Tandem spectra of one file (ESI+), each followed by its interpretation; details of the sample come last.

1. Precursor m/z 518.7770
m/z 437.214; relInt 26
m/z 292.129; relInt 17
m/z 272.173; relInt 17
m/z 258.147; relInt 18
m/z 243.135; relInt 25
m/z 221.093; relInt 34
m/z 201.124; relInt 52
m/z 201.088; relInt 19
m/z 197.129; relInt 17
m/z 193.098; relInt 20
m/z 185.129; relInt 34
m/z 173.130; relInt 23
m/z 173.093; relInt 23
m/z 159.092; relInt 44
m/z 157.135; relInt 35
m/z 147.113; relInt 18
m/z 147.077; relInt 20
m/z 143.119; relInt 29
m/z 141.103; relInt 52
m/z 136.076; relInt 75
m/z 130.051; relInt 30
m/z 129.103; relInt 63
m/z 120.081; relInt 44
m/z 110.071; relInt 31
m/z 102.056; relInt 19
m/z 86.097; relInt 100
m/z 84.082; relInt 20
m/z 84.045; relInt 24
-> Fragments with one fitting formula: 159.092 C10H11N2+, 157.135 C8H17N2O+, 130.051 C5H8NO3+, 110.071 C5H8N3+, 86.097 C5H12N+. tR 3.9 min.

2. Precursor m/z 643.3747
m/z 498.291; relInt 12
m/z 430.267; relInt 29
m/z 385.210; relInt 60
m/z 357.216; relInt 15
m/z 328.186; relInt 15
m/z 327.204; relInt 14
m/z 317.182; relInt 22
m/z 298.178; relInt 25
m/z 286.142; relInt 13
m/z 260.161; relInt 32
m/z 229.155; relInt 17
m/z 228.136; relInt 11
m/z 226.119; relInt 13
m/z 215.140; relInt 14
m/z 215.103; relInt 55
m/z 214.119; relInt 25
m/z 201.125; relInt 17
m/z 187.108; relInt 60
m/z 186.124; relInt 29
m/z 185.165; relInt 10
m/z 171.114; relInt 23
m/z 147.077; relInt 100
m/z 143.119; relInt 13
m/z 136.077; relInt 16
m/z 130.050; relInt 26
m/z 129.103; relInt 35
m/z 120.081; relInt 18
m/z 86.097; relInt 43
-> Fragments with one fitting formula: 147.077 C5H11N2O3+, 130.050 C5H8NO3+, 86.097 C5H12N+. tR 3.9 min.

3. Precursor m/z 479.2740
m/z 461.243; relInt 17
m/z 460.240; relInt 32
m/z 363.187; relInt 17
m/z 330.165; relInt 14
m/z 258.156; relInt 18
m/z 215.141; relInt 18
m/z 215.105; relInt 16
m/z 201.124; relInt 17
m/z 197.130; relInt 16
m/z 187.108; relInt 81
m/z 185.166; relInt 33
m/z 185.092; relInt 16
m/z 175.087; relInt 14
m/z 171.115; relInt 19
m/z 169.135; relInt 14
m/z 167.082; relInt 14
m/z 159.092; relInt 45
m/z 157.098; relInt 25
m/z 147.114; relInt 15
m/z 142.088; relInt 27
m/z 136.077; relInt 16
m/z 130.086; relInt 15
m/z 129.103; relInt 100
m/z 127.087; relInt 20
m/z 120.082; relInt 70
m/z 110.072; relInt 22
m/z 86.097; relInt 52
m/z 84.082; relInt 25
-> Fragments with one fitting formula: 159.092 C10H11N2+, 142.088 C7H12NO2+, 86.097 C5H12N+, 84.082 C5H10N+. tR 3.9 min.

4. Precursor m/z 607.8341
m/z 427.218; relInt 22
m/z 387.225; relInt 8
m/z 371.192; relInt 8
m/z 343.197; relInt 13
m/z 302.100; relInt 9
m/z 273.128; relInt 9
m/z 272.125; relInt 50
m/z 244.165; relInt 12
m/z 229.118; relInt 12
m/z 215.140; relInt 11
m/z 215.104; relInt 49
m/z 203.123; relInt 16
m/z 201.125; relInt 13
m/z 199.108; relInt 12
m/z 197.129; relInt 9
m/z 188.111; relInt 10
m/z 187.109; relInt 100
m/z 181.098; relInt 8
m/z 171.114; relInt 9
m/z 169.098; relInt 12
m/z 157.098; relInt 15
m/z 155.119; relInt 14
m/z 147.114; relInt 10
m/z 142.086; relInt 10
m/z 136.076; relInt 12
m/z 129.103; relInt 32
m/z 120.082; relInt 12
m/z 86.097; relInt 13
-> Fragments with one fitting formula: 147.114 C6H15N2O2+, 86.097 C5H12N+. tR 3.9 min.

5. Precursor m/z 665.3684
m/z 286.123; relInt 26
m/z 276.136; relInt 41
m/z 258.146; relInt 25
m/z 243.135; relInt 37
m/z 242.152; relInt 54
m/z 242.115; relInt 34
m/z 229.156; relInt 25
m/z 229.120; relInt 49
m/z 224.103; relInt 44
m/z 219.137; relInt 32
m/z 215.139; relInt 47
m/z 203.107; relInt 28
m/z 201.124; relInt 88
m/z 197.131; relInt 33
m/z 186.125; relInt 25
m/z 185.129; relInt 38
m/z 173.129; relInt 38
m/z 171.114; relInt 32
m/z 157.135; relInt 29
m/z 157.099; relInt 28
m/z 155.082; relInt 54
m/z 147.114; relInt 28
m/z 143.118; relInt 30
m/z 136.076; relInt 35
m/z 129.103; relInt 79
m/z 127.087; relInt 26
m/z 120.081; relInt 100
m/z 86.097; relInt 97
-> Fragments with one fitting formula: 157.135 C8H17N2O+, 147.114 C6H15N2O2+, 86.097 C5H12N+. tR 3.9 min.

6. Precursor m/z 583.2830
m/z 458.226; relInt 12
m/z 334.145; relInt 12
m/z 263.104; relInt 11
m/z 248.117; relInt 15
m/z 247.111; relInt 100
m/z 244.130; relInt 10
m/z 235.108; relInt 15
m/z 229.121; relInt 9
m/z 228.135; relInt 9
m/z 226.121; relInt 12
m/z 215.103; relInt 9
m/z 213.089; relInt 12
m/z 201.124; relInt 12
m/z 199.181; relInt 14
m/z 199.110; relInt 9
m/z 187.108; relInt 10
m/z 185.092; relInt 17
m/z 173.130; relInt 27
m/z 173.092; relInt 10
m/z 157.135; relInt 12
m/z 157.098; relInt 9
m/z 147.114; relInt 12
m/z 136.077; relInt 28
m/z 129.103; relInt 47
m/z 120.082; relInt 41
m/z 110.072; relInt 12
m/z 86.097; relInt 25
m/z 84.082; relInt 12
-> Fragments with one fitting formula: 157.135 C8H17N2O+, 86.097 C5H12N+, 84.082 C5H10N+. tR 3.9 min.

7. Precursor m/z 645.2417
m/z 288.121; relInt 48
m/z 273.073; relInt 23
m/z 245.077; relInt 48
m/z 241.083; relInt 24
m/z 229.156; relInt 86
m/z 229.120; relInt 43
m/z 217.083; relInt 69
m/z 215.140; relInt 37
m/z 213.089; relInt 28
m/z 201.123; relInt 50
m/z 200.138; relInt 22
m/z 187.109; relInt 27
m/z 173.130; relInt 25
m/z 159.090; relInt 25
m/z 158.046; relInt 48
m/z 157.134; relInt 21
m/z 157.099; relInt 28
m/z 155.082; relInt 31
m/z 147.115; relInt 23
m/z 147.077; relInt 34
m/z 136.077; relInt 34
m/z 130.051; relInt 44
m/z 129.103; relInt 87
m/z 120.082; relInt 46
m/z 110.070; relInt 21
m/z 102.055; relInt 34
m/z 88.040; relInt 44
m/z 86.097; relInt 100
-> Fragments with one fitting formula: 130.051 C5H8NO3+, 102.055 C4H8NO2+, 88.040 C3H6NO2+, 86.097 C5H12N+. tR 3.9 min.

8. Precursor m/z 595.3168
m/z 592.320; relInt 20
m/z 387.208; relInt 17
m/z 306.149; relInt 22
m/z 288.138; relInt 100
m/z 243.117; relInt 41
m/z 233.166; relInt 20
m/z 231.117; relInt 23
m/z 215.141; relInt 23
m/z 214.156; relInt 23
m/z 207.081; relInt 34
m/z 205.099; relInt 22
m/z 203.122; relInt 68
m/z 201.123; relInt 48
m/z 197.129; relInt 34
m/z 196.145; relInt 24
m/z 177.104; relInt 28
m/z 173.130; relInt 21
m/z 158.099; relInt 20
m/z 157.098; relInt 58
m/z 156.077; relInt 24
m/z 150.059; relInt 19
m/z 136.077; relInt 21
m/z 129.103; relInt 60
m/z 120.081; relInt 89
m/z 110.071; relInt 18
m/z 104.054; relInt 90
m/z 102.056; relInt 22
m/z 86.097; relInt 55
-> Fragments with one fitting formula: 156.077 C6H10N3O2+, 110.071 C5H8N3+, 102.056 C4H8NO2+, 86.097 C5H12N+. tR 3.9 min.

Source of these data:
Source: Kyphosus
Acquired on: maXis
Sample: extract: 50% MeOH/H2O; gut section: pyloric caeca; material: gut digesta; method: polar C18, ESI positive, DDA, maXis HD
Project: Fishgut Samples from Kona June 2019
Repository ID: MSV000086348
